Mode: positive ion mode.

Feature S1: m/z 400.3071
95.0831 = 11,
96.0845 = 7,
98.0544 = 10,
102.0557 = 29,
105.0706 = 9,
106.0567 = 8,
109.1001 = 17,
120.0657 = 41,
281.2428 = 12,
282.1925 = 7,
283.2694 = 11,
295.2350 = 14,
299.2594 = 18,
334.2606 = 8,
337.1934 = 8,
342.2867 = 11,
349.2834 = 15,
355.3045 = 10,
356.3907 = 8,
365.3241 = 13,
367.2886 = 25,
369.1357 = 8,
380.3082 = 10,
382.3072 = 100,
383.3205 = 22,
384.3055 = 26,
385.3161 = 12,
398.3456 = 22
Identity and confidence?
Tentative composition C22H42NO5+. Much of the strong signal is not assigned to this ion. Eluted at 1270 s.

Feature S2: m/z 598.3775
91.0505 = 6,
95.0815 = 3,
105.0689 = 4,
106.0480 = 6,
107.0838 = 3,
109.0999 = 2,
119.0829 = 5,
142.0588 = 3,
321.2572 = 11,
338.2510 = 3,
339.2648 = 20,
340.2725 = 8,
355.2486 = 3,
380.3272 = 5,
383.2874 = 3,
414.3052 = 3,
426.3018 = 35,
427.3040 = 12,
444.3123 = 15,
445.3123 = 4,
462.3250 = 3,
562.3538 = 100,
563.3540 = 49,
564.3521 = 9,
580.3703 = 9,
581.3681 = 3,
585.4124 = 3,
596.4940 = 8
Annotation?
Neutral losses: 2 H2O to 562.3538. Small ions: 106.0480 C3H8NO3+. Formula: undetermined. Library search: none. Eluted at 1296 s.

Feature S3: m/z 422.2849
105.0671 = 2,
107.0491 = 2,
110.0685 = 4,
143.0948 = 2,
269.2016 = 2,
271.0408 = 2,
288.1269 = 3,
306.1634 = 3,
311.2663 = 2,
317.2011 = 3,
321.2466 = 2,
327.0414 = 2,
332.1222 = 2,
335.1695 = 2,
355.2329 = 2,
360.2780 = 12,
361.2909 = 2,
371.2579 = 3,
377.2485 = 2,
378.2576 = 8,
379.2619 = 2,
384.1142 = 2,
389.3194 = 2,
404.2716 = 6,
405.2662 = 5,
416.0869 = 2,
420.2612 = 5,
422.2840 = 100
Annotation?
Tentative composition C22H41NNaO5+. This ion alone may not settle the call. Eluted at 1273 s.

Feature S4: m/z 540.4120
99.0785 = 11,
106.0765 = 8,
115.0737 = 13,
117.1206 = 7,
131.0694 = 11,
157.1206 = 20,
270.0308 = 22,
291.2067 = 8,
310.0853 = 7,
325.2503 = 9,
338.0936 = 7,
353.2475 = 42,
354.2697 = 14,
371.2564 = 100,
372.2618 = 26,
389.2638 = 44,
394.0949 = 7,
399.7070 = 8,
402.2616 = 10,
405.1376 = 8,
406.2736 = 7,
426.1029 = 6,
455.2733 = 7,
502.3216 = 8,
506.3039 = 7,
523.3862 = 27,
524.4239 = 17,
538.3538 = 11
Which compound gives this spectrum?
Neutral losses: NH3 to 523.3862. Candidate ion formulas, none certain: C31H59NO4P+ (82% of fragment height); C33H54N3O3+ (82% of fragment height). Under C31H59NO4P+: peaks explained: 523.3862 C31H56O4P+, 325.2503 C16H38O4P+, 99.0785 C6H11O+. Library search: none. Eluted at 1349 s.

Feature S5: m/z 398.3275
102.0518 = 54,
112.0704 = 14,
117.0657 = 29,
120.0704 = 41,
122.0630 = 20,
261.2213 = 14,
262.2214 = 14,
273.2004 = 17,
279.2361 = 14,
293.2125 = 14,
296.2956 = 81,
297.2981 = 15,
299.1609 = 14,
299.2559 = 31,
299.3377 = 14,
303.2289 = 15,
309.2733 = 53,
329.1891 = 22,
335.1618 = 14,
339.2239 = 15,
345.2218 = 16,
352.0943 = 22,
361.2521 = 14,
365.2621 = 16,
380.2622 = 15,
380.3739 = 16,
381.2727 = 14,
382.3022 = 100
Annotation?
Tentative composition C23H44NO4+. Much of the strong signal is not assigned to this ion. Eluted at 1308 s.

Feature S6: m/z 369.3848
95.0810 = 1,
109.0974 = 1,
324.3240 = 43 = C21H42NO+ (loss of C2H7N),
325.3271 = 10,
353.3672 = 1,
367.2454 = 3,
369.3836 = 100 = C23H49N2O+ precursor
Which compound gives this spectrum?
Tentative composition C23H49N2O+. This scan alone may not settle the call. Eluted at 1311 s.
Candidates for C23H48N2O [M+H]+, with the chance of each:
  Stearamidopropyl dimethylamine, CCCCCCCCCCCCCCCCCC(=O)NCCCN(C)C: 40%
  N-[3-(dimethylamino)propyl]-16-methylheptadecanamide, CC(C)CCCCCCCCCCCCCCC(=O)NCCCN(C)C: 9%
  N-[1-(dimethylamino)propan-2-yl]octadecanamide, CCCCCCCCCCCCCCCCCC(=O)NC(C)CN(C)C: 3%
  other: 48%

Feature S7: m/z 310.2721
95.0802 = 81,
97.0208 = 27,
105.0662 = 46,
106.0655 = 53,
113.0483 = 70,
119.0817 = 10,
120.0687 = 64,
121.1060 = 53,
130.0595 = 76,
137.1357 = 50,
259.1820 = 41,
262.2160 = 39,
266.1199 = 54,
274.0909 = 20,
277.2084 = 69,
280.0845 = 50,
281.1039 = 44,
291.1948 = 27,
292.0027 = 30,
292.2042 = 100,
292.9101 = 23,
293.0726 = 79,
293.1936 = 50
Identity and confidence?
Tentative composition C19H36NO2+. This scan alone may not settle the call. Much of the strong signal is not assigned to this ion. Eluted at 1264 s.

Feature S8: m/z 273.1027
89.0355 = 2,
94.0003 = 2,
97.0216 = 2,
97.0978 = 1,
105.0278 = 2,
109.1012 = 3,
110.1044 = 2,
112.0801 = 2,
113.0369 = 2 = C9H5+,
115.0539 = 4 = C9H7+,
119.0780 = 2,
120.0357 = 2,
123.1279 = 1,
132.1474 = 2,
134.0582 = 1,
140.0476 = 30 = C10H6N+,
141.0553 = 2,
145.0827 = 2,
160.1308 = 1,
167.0587 = 5 = C11H7N2+,
185.0638 = 1,
195.0585 = 2,
254.0759 = 1,
255.0821 = 2,
256.0916 = 1,
271.1029 = 2,
271.1824 = 1,
273.1028 = 100 = C18H13N2O+ precursor
What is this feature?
Ion C18H13N2O+, likely [M+H]+ of C18H12N2O; structure open. This scan alone may not settle the call. Eluted at 1317 s.
Candidates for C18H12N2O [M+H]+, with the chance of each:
  phenyl(9H-pyrido[3,4-b]indol-1-yl)methanone, O=C(c1ccccc1)c1nccc2c1[nH]c1ccccc12: 10%
  other: 90%

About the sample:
Organism or sample type: Bacteria (unidentified marine isolate)
Mass spectrometer: micrOTOF-Q II
Preparation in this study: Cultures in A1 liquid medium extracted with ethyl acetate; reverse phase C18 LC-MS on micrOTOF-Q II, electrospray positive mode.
Extract: ethyl acetate
Method: C18 reverse phase, ESI positive, micrOTOF-Q II
Insecticidal activity class: C
Medium: A1 liquid medium
Material: bacterial culture extract
Data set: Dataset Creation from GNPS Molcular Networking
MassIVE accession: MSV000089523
